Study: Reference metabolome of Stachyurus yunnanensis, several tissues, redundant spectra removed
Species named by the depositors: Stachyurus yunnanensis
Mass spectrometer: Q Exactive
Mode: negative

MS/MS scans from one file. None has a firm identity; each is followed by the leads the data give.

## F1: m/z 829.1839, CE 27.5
{"mz": [91.0553, 123.0088, 124.0166, 125.0246, 163.0402, 169.0144, 223.0613, 313.0565, 465.0682, 605.1151], "intensity": [0.17, 0.10, 0.10, 0.36, 0.14, 0.54, 0.34, 0.15, 0.20, 1.00], "assignment": ["C7H7-", "", "", "C6H5O3-", "C9H7O3-", "C7H5O5-", "C11H11O5-", "C13H13O9-", "C20H17O13-", "C27H25O16-"]}
What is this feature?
Best ion formula, uncertain: C38H37O21-.

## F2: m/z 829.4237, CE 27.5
{"mz": [59.0138, 71.0139, 73.0294, 85.0295, 89.0244, 101.0245, 113.0247, 373.2226, 415.2340], "intensity": [1.00, 0.08, 0.03, 0.03, 0.03, 0.05, 0.04, 0.06, 0.06], "assignment": ["C2H3O2-", "C3H3O2-", "", "", "", "C4H5O3-", "", "C19H33O7-", "C21H35O8-"]}
What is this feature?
Best ion formula, uncertain: C41H65O17-.

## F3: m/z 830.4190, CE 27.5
{"mz": [59.0138, 61.9883, 71.0139, 88.9881, 163.1133, 171.1029, 207.1030, 209.1185, 225.1131, 253.0931], "intensity": [0.17, 1.00, 0.89, 0.58, 0.15, 0.26, 0.44, 0.95, 0.35, 0.14], "assignment": ["C2H3O2-", "", "C3H3O2-", "C2HO4-", "C11H15O-", "C9H15O3-", "C12H15O3-", "C12H17O3-", "C12H17O4-", "C9H17O8-"]}
Annotation?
Best ion formula, uncertain: C40H64NO17-.

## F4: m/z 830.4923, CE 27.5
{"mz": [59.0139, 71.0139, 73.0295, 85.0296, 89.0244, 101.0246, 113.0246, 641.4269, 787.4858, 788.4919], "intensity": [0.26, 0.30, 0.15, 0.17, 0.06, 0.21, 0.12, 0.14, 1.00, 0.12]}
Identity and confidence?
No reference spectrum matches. No confident formula. Neutral losses: HNCO to 787.4858. Low-mass fragments fit 113.0246 C5H5O3-, 101.0246 C4H5O3-, 89.0244 C3H5O3-, 85.0296 C4H5O2-, 73.0295 C3H5O2-, 71.0139 C3H3O2-, 59.0139 C2H3O2-.

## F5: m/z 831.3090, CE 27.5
{"mz": [137.0246, 151.0038, 166.0273, 181.0509, 387.1070, 387.1463, 402.1317, 417.1559, 597.2350, 627.2445], "intensity": [0.09, 0.20, 0.71, 0.96, 0.14, 0.26, 0.14, 1.00, 0.11, 0.45], "assignment": ["C7H5O3-", "", "C8H6O4-•", "C9H9O4-", "", "C21H23O7-", "C21H22O8-•", "C22H25O8-", "C32H37O11-", "C33H39O12-"]}
What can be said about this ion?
Ion C41H51O18-, likely [M-H]- of C41H52O18; structure open.

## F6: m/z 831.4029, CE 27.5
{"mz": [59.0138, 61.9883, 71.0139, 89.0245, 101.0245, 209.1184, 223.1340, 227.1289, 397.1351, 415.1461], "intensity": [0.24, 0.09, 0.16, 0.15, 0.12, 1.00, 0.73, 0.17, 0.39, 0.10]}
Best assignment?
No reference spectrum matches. No confident formula. Low-mass fragments fit 101.0245 C4H5O3-, 89.0245 C3H5O3-, 71.0139 C3H3O2-, 59.0138 C2H3O2-. Commonly read as 89.0245 (lactate), though other structures fit.

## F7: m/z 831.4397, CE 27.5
{"mz": [59.0138, 150.0688, 163.0767, 179.1078, 460.3204, 461.3277, 506.3248, 507.3329, 669.3853, 831.4399], "intensity": [0.09, 0.49, 0.22, 0.15, 0.10, 0.20, 0.12, 0.27, 0.14, 1.00], "assignment": ["C2H3O2-", "C9H10O2-•", "C10H11O2-", "C11H15O2-", "C28H44O5-•", "C28H45O5-", "C29H46O7-•", "C29H47O7-", "C35H57O12-", "precursor"]}
Annotation?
Ion C41H67O17-, likely [M-H]- of C41H68O17; structure open.

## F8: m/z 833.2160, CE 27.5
{"mz": [91.0555, 133.0661, 161.0612, 163.0404, 223.0614, 255.0304, 271.0251, 300.0279, 301.0351, 609.1465], "intensity": [0.28, 0.11, 0.17, 0.24, 0.71, 0.12, 0.29, 0.55, 0.20, 1.00], "assignment": ["C7H7-", "C9H9O-", "C10H9O2-", "C9H7O3-", "C11H11O5-", "", "", "C15H8O7-•", "C15H9O7-", "C27H29O16-"]}
Which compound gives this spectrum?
Best ion formula, uncertain: C38H41O21-.

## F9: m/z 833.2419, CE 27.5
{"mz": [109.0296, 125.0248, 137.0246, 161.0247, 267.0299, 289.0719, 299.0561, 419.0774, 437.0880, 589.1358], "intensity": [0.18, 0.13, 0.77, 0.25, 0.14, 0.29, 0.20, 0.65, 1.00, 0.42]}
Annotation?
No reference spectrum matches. No confident formula. Low-mass fragments fit 125.0248 C6H5O3-, 109.0296 C6H5O2-.

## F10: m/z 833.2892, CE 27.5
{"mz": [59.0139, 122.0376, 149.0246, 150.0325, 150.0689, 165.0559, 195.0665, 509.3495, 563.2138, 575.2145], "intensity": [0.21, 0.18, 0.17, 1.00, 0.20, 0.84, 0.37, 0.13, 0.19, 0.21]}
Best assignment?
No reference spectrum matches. No confident formula. Low-mass fragments fit 59.0139 C2H3O2-.

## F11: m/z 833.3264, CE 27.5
{"mz": [59.0139, 207.1028, 209.1185, 225.1135, 239.1190, 241.0984, 256.1219, 300.1120, 315.1353, 517.1833], "intensity": [0.12, 0.18, 0.25, 0.11, 0.10, 0.72, 0.41, 0.10, 1.00, 0.17], "assignment": ["C2H3O2-", "C12H15O3-", "C12H17O3-", "C12H17O4-", "C15H15N2O-", "C14H13N2O2-", "C15H16N2O2-•", "", "C17H19N2O4-", "C25H29N2O10-"]}
What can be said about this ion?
Best ion formula, uncertain: C42H49N4O14-.

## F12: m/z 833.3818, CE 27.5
{"mz": [59.0139, 71.0138, 109.0660, 163.1130, 207.1028, 209.1184, 225.1132, 397.1352, 815.3707, 833.3801], "intensity": [0.34, 0.22, 0.28, 0.25, 0.83, 1.00, 0.44, 0.26, 0.24, 0.33], "assignment": ["C2H3O2-", "C3H3O2-", "C7H9O-", "C11H15O-", "C12H15O3-", "C12H17O3-", "C12H17O4-", "C15H25O12-", "C39H59O18- (H2O lost)", "precursor"]}
Which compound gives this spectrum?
Best ion formula, uncertain: C39H61O19-.

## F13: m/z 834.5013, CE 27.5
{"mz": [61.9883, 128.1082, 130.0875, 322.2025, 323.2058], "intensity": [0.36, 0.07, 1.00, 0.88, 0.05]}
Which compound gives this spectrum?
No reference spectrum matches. No confident formula. Low-mass fragments fit 130.0875 C6H12NO2-, 128.1082 C7H14NO-.

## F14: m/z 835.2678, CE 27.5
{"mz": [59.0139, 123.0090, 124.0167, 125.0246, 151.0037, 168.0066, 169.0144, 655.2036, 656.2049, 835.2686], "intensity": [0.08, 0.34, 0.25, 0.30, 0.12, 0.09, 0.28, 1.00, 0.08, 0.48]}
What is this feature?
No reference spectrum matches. No confident formula. Neutral losses: C6H12O6 to 655.2036. Low-mass fragments fit 125.0246 C6H5O3-, 59.0139 C2H3O2-.

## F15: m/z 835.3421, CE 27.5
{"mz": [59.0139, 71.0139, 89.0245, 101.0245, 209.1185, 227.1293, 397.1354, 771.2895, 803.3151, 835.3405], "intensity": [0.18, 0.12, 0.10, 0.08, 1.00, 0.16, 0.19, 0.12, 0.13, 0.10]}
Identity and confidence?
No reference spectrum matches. No confident formula. Neutral losses: CH4O to 803.3151. Low-mass fragments fit 101.0245 C4H5O3-, 89.0245 C3H5O3-, 71.0139 C3H3O2-, 59.0139 C2H3O2-.

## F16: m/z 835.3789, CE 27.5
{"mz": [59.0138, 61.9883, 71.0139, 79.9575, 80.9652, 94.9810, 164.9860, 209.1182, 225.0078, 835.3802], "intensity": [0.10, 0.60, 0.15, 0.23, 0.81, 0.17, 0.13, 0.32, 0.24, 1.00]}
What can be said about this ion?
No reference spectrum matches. No confident formula. Low-mass fragments fit 71.0139 C3H3O2-, 59.0138 C2H3O2-.

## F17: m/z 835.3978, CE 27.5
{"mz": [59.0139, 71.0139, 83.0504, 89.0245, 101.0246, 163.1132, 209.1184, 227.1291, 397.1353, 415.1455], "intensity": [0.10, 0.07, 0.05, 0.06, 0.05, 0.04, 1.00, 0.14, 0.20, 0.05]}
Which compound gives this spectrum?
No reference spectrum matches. No confident formula. Low-mass fragments fit 101.0246 C4H5O3-, 89.0245 C3H5O3-, 83.0504 C5H7O-, 71.0139 C3H3O2-, 59.0139 C2H3O2-.

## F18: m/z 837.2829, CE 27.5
{"mz": [71.0139, 115.0039, 119.0504, 123.0091, 125.0246, 133.0144, 163.0402, 169.0144, 557.2242, 558.2270], "intensity": [0.13, 0.33, 0.25, 0.06, 0.08, 1.00, 0.27, 0.11, 0.76, 0.05], "assignment": ["C3H3O2-", "C4H3O4-", "C8H7O-", "", "C6H5O3-", "C4H5O5-", "C9H7O3-", "C7H5O5-", "C26H37O13-", ""]}
What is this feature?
Best ion formula, uncertain: C39H49O20-.

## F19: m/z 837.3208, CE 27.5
{"mz": [59.0138, 71.0138, 134.0615, 201.1033, 229.0987, 301.1189, 319.1303, 805.2946, 806.2971, 837.3206], "intensity": [0.18, 0.08, 0.11, 0.06, 0.08, 0.06, 0.16, 1.00, 0.08, 0.24], "assignment": ["C2H3O2-", "C3H3O2-", "C8H8NO-", "C12H13N2O-", "C13H13N2O2-", "C16H17N2O4-", "C16H19N2O5-", "C40H45N4O14- (CH4O lost)", "", "precursor"]}
What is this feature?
Likely Ep-PxB-2, COC(=O)C1C(=O)c2c([nH]c(Cc3[nH]c(C=O)c(C)c3CCOC3OC(CO)C(O)C(O)C3O)c2C)C1c1[nH]c(C=C2NC(=O)C(C(O)CO)=C2C)c(C)c1CCC(=O)O or a close isomer (C41H50N4O15, [M-H]-).
Candidates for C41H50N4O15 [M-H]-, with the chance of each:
Ep-PxB-2, COC(=O)C1C(=O)c2c([nH]c(Cc3[nH]c(C=O)c(C)c3CCOC3OC(CO)C(O)C(O)C3O)c2C)C1c1[nH]c(C=C2NC(=O)C(C(O)CO)=C2C)c(C)c1CCC(=O)O (0.73)
not listed (0.27)

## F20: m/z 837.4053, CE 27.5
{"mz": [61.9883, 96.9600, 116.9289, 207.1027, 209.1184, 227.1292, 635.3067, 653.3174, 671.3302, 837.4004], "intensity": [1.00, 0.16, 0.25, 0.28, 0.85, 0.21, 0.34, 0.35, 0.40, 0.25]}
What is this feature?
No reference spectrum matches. No confident formula.

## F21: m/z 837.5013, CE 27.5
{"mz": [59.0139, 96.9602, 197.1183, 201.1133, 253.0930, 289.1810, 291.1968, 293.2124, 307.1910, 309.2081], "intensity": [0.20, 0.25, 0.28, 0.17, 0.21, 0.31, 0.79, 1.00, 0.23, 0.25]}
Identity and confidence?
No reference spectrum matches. No confident formula. Low-mass fragments fit 59.0139 C2H3O2-.

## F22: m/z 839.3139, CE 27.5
{"mz": [137.0247, 150.0324, 165.0195, 165.0558, 179.0352, 180.0430, 181.0507, 195.0665, 225.0770, 417.1565], "intensity": [0.15, 0.63, 0.69, 0.67, 0.10, 0.38, 0.14, 1.00, 0.46, 0.16], "assignment": ["C7H5O3-", "C8H6O3-•", "C8H5O4-", "C9H9O3-", "C9H7O4-", "C9H8O4-•", "C9H9O4-", "C10H11O4-", "C11H13O5-", "C22H25O8-"]}
Which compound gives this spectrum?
[M-H]- of C43H52O17; a weak lead is 5'-Methoxyhedyotisol A, COc1cc(C(O)C(CO)Oc2c(OC)cc(C3OCC4C(c5cc(OC)c(OC(CO)C(O)c6cc(OC)c(O)c(OC)c6)c(OC)c5)OCC34)cc2OC)ccc1O or something close to it.
Candidates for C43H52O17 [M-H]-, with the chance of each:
5'-Methoxyhedyotisol A, COc1cc(C(O)C(CO)Oc2c(OC)cc(C3OCC4C(c5cc(OC)c(OC(CO)C(O)c6cc(OC)c(O)c(OC)c6)c(OC)c5)OCC34)cc2OC)ccc1O (0.22)
COc1cc(C(O)C(CO)Oc2c(OC)cc(C(O)C(CO)Oc3c(OC)cc(C4OCC5C(c6cc(OC)c(O)c(OC)c6)OCC45)cc3OC)cc2OC)ccc1O (0.16)
COc1ccc(C(O)C(CO)Oc2c(OC)cc(C3OCC4C(c5cc(OC)c(OC(CO)C(O)c6cc(OC)c(O)c(OC)c6)c(OC)c5)OCC34)cc2OC)cc1O (0.05)
not listed (0.57)

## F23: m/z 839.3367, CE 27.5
{"mz": [59.0139, 71.0139, 94.0300, 134.0614, 279.1142, 747.2888, 779.3137, 789.2990, 807.3105, 839.3354], "intensity": [0.58, 0.26, 0.31, 0.37, 0.35, 0.30, 0.43, 0.27, 1.00, 0.54], "assignment": ["C2H3O2-", "C3H3O2-", "C5H4NO-", "C8H8NO-", "C17H15N2O2-", "C38H43N4O12- (C3H8O3 lost)", "C39H47N4O13- (C2H4O2 lost)", "C40H45N4O13- (CH6O2 lost)", "C40H47N4O14- (CH4O lost)", "precursor"]}
Annotation?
Best ion formula, uncertain: C41H51N4O15-.

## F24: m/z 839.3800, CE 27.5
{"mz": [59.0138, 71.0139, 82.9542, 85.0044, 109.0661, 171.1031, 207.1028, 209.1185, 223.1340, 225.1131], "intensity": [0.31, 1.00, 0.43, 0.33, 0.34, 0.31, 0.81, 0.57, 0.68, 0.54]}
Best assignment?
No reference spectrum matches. No confident formula. Low-mass fragments fit 171.1031 C9H15O3-, 109.0661 C7H9O-, 71.0139 C3H3O2-, 59.0138 C2H3O2-.

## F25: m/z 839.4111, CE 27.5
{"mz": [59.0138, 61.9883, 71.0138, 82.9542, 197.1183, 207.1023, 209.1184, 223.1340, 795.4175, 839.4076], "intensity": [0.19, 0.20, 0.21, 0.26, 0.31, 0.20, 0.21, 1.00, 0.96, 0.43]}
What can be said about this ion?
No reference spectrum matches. No confident formula. Low-mass fragments fit 71.0138 C3H3O2-, 59.0138 C2H3O2-.

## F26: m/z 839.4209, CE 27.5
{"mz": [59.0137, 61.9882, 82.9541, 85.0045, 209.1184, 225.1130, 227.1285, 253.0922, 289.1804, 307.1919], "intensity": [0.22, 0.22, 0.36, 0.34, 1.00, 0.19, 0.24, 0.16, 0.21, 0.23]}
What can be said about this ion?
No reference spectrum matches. No confident formula. Low-mass fragments fit 59.0137 C2H3O2-.

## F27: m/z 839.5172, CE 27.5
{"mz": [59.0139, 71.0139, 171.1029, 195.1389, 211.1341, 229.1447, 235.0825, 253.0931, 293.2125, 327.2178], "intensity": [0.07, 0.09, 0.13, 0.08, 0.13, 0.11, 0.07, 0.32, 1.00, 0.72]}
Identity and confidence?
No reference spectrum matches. No confident formula. Low-mass fragments fit 171.1029 C9H15O3-, 71.0139 C3H3O2-, 59.0139 C2H3O2-.

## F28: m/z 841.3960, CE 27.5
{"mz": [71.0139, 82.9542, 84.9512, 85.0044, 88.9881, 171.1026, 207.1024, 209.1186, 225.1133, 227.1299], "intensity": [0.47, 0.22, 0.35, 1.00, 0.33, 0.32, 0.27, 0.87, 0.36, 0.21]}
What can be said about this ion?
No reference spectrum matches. No confident formula. Low-mass fragments fit 171.1026 C9H15O3-, 71.0139 C3H3O2-.

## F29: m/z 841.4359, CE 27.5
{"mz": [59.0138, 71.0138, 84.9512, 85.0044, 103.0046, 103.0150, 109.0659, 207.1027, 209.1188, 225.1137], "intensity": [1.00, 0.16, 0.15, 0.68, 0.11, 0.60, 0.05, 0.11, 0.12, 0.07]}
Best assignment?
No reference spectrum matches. No confident formula. Low-mass fragments fit 109.0659 C7H9O-, 71.0138 C3H3O2-, 59.0138 C2H3O2-.

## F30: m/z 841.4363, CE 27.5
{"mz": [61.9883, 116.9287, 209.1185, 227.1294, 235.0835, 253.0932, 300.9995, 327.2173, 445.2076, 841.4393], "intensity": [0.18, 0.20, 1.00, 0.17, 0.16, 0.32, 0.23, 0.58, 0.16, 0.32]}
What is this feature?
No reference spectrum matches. No confident formula.
